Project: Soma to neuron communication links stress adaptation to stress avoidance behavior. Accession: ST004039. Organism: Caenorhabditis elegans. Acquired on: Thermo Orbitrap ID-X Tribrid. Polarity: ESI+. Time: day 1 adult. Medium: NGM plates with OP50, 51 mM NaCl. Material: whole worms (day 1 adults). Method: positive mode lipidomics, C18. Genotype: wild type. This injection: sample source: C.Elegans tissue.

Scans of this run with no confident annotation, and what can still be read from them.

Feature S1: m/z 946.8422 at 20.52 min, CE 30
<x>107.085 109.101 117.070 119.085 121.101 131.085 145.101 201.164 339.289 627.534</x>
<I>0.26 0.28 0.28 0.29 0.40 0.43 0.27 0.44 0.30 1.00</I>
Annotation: Fragments with one fitting formula: 145.101 C11H13+, 131.085 C10H11+, 121.101 C9H13+, 119.085 C9H11+, 117.070 C9H9+, 109.101 C8H13+, 107.085 C8H11+. The spectrum may be mixed.

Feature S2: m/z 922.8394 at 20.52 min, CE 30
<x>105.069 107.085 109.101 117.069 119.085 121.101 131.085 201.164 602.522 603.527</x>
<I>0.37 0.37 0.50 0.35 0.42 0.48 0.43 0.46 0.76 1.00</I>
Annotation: Fragments with one fitting formula: 131.085 C10H11+, 121.101 C9H13+, 119.085 C9H11+, 117.069 C9H9+, 109.101 C8H13+, 107.085 C8H11+, 105.069 C8H9+. The spectrum may be mixed.

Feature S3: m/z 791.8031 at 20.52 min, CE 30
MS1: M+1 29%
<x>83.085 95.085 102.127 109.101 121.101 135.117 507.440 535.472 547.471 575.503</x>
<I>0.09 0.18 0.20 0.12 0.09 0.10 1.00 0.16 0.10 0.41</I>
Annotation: Fragments with one fitting formula: 135.117 C10H15+, 121.101 C9H13+, 109.101 C8H13+, 102.127 C6H16N+, 95.085 C7H11+, 83.085 C6H11+.

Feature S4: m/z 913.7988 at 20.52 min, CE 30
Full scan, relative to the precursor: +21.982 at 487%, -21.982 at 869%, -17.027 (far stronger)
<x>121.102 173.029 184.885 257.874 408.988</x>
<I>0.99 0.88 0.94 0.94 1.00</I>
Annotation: Ion formula probably C57H105N2O6+. This ion alone may not settle the call.

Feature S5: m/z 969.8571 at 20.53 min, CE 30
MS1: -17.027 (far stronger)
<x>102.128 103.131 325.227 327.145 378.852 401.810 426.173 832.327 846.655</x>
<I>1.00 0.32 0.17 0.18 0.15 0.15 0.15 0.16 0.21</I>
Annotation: Ion formula probably C61H113N2O6+. This ion alone may not settle the call.

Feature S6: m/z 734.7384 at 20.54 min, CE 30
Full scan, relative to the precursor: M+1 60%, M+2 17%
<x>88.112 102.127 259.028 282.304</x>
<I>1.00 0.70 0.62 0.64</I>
<annotation>"C5H14N+" "C6H16N+" "" ""</annotation>
Annotation: Ion formula probably C48H96NO3+. This ion alone may not settle the call.

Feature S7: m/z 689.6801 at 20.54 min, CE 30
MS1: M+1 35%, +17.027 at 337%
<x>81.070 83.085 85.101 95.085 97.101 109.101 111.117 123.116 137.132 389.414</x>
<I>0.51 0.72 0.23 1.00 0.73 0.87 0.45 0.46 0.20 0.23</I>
<annotation>"C6H9+" "C6H11+" "C6H13+" "C7H11+" "C7H13+" "C8H13+" "C8H15+" "C9H15+" "C10H17+" "C28H53+"</annotation>
Annotation: Ion formula probably C46H89O3+.

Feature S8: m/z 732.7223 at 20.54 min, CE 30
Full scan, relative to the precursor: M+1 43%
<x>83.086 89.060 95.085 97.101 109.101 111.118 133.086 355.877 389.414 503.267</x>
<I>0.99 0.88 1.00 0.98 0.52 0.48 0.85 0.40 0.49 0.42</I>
<annotation>"C6H11+" "" "C7H11+" "C7H13+" "C8H13+" "" "" "" "C28H53+" ""</annotation>
Annotation: Ion formula probably C48H94NO3+. This ion alone may not settle the call.

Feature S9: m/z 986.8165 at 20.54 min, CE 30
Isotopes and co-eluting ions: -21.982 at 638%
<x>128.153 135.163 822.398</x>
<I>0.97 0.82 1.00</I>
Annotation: Ion formula probably C64H108NO6+. Some main peaks are unassigned, so the spectrum may be mixed.

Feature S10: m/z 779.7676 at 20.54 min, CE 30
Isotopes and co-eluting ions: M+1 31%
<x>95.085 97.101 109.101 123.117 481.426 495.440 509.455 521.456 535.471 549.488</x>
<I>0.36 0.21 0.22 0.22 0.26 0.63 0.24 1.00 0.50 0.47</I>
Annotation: Ion formula probably C50H100NO4+. What was isolated is the M+1 isotope of that ion.

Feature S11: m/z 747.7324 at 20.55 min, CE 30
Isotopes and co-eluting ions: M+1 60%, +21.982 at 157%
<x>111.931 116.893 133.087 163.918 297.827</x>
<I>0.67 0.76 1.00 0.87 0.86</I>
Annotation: Ion formula probably C48H95N2O3+. This ion alone may not settle the call. Some main peaks are unassigned, so the spectrum may be mixed.

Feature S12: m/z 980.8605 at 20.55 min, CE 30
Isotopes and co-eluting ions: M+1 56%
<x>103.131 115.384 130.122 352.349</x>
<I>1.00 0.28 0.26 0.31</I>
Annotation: Ion formula probably C63H114NO6+. This scan alone may not settle the call. Some main peaks are unassigned, so the spectrum may be mixed.

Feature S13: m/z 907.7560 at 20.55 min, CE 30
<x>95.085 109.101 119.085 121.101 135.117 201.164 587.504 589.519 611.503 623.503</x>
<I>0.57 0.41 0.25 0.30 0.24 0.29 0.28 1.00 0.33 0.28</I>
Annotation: Ion formula probably C58H100NO6+. The spectrum may be mixed.

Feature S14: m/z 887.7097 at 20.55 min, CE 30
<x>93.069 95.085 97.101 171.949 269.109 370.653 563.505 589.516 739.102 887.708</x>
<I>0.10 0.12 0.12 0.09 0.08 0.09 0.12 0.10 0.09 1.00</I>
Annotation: Ion formula probably C56H96NaO6+. This scan alone may not settle the call. The spectrum may be mixed.

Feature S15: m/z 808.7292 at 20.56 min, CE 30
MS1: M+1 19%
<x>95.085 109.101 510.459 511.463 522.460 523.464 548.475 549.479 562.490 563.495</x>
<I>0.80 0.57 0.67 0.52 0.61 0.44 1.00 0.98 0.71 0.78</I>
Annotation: Composition C50H96NO6+; not identified further. What was isolated is the M+2 isotope of that ion.

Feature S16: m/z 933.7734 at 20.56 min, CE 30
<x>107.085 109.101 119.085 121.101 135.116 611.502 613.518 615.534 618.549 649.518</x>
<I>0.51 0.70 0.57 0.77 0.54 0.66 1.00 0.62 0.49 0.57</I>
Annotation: Ion formula probably C60H102NO6+. What was isolated is the M+1 isotope of that ion.

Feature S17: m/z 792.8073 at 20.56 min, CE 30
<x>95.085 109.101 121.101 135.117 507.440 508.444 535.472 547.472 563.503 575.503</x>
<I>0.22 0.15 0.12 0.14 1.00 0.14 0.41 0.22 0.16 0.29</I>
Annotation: Fragments with one fitting formula: 135.117 C10H15+, 121.101 C9H13+, 109.101 C8H13+, 95.085 C7H11+. The spectrum may be mixed.

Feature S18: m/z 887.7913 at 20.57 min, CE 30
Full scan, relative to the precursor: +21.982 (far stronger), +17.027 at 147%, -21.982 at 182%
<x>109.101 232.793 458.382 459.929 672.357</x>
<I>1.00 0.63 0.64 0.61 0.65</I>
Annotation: Ion formula probably C56H104NO6+. What was isolated is the M+1 isotope of that ion.

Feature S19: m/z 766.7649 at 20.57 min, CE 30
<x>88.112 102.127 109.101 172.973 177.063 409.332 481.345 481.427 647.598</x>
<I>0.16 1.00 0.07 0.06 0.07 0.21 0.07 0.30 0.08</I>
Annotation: Fragments with one fitting formula: 109.101 C8H13+, 102.127 C6H16N+, 88.112 C5H14N+. The spectrum may be mixed.

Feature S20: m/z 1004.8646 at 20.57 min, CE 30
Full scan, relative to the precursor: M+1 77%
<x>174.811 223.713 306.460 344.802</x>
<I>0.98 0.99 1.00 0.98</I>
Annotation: Ion formula probably C65H114NO6+. This scan alone may not settle the call. Some main peaks are unassigned, so the spectrum may be mixed.

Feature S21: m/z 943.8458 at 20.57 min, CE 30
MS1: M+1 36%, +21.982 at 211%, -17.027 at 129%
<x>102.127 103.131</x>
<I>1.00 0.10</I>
<annotation>"C6H16N+" ""</annotation>
Annotation: Ion formula probably C59H111N2O6+. This ion alone may not settle the call.

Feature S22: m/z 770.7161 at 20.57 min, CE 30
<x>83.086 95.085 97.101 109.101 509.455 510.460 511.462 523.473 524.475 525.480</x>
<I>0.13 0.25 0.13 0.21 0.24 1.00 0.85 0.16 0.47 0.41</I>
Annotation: Fragments with one fitting formula: 109.101 C8H13+, 97.101 C7H13+, 95.085 C7H11+, 83.086 C6H11+.

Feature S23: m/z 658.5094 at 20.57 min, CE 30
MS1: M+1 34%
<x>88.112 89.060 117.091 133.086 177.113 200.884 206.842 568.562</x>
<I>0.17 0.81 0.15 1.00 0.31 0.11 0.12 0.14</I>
<annotation>"" "C4H9O2+" "C6H13O2+" "C6H13O3+" "" "" "" ""</annotation>
Annotation: Ion C33H72NO11+, likely [M+NH4]+ of C33H68O11; structure open. Class: Organooxygen compounds.
Structure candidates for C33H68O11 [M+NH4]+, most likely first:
0.22 C13-Alcohol-10-ethoxylate, CCCCCCCCCCCCCOCCOCCOCCOCCOCCOCCOCCOCCOCCOCCO
0.20 CCCCCCCCCCCC(C)OCCOCCOCCOCCOCCOCCOCCOCCOCCOCCO
0.05 CC(C)CCCCCCCCCCOCCOCCOCCOCCOCCOCCOCCOCCOCCOCCO
0.53 not listed

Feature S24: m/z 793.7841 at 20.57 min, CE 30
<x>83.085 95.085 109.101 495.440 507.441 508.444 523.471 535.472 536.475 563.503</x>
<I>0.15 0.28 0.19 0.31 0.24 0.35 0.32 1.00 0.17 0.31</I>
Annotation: Fragments with one fitting formula: 109.101 C8H13+, 95.085 C7H11+, 83.085 C6H11+. The spectrum may be mixed.

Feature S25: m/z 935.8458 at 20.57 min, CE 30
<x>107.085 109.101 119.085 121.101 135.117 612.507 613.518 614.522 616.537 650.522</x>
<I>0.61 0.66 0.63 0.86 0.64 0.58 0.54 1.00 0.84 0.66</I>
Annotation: Fragments with one fitting formula: 135.117 C10H15+, 121.101 C9H13+, 119.085 C9H11+, 109.101 C8H13+, 107.085 C8H11+. The spectrum may be mixed.

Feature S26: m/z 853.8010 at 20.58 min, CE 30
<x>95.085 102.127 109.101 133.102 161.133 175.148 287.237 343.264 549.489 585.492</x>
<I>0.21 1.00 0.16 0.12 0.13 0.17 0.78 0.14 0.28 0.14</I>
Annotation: Fragments with one fitting formula: 109.101 C8H13+, 102.127 C6H16N+, 95.085 C7H11+.

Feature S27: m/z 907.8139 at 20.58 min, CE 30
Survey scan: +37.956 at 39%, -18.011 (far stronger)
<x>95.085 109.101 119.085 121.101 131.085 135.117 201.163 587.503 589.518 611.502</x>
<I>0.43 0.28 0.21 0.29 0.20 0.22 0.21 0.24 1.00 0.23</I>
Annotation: Fragments with one fitting formula: 135.117 C10H15+, 131.085 C10H11+, 121.101 C9H13+, 119.085 C9H11+, 109.101 C8H13+, 95.085 C7H11+.

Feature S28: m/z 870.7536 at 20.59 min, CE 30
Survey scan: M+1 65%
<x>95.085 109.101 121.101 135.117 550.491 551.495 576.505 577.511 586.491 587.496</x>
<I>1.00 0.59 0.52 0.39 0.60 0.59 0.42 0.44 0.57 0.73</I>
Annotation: Ion C55H100NO6+, likely [M+NH4]+ of C55H96O6; structure open.

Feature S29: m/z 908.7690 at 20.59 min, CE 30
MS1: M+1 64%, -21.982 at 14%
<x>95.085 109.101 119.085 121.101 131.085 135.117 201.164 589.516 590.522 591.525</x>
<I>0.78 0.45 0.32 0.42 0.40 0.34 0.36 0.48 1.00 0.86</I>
<annotation>"C7H11+" "C8H13+" "C9H11+" "C9H13+" "C10H11+" "C10H15+" "C15H21+" "" "" ""</annotation>
Annotation: Composition C58H102NO6+; not identified further.

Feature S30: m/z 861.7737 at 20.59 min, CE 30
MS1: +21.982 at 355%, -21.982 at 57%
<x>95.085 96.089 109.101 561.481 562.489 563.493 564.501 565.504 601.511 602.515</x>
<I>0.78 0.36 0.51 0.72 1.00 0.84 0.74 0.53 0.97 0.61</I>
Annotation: Ion formula probably C54H102NO6+. What was isolated is the M+1 isotope of that ion.

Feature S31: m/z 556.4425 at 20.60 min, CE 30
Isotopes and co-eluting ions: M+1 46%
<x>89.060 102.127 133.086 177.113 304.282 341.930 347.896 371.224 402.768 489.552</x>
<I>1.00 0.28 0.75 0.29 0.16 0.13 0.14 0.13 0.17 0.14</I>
<annotation>"C4H9O2+" "" "C6H13O3+" "C11H15NO+•" "" "" "" "" "" ""</annotation>
Annotation: Ion formula probably C28H62NO9+. This scan alone may not settle the call.

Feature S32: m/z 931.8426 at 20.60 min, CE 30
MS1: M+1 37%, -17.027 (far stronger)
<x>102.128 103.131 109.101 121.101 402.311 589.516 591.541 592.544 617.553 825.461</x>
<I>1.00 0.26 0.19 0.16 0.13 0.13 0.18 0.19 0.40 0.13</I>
<annotation>"C6H16N+" "" "C8H13+" "C9H13+" "C26H42O3+•" "C38H69O4+" "" "" "" ""</annotation>
Annotation: Ion formula probably C58H111N2O6+. This ion alone may not settle the call.

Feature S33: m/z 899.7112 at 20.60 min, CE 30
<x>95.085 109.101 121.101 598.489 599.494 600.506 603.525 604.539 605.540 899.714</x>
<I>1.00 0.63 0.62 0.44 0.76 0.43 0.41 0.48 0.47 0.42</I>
<annotation>"C7H11+" "C8H13+" "C9H13+" "" "" "" "" "" "" "C57H96NaO6+ (precursor)"</annotation>
Annotation: Ion formula probably C57H96NaO6+.

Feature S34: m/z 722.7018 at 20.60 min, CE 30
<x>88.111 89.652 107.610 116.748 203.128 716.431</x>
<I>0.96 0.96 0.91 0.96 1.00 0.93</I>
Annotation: Ion formula probably C46H92NO4+. Some main peaks are unassigned, so the spectrum may be mixed.
